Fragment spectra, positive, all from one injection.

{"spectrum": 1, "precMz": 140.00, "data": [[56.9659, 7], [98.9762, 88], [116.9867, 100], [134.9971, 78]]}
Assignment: Likely inorganic or metal-containing ion. Eluted at 2044 s.

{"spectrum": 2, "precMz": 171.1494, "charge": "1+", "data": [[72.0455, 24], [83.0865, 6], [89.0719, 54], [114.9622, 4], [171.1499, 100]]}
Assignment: By mass alone: 89.0719 C3H9N2O+, 83.0865 C6H11+, 72.0455 C3H6NO+. No formula scored well. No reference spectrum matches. Eluted at 2038 s.

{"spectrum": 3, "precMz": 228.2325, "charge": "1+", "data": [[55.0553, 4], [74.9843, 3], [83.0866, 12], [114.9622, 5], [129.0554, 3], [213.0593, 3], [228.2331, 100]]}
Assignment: By mass alone: 83.0866 C6H11+, 55.0553 C4H7+. No formula scored well. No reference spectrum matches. Eluted at 2037 s.

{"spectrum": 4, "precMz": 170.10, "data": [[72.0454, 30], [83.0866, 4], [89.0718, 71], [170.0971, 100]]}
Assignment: By mass alone: 83.0866 C6H11+. No formula scored well. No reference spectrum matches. Eluted at 2047 s.

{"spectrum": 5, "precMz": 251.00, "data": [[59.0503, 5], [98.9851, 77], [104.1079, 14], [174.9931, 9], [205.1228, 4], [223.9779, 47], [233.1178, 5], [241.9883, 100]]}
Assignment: Likely inorganic or metal-containing ion. Eluted at 2041 s.

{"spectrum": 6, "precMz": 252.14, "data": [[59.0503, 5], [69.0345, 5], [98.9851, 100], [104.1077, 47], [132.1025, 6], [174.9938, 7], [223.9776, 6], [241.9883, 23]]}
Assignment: By mass alone: 132.1025 C6H14NO2+, 104.1077 C5H14NO+, 69.0345 C4H5O+. No formula scored well. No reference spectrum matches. Eluted at 2053 s.

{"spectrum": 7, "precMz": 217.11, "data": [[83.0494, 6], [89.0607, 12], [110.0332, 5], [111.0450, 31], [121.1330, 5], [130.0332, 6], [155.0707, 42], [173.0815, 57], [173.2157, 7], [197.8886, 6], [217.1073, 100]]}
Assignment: By mass alone: 83.0494 C5H7O+. No formula scored well. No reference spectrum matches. Eluted at 2041 s.

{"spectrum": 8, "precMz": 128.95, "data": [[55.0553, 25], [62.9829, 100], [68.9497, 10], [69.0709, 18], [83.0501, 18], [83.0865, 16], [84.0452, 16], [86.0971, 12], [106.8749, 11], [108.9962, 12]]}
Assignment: No formula scored well. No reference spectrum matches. Eluted at 2052 s.

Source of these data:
Species: Nocardioides_sp
MS platform: Q Exactive
Preparation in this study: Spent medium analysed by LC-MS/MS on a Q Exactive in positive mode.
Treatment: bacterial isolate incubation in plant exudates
Method: Q Exactive, positive mode, LC-MS/MS
Strain: URHA0020
Material: spent medium
Title: Avena isolates exudates uptake
Tags: Avena, isolates, exudates, uptake
Accession: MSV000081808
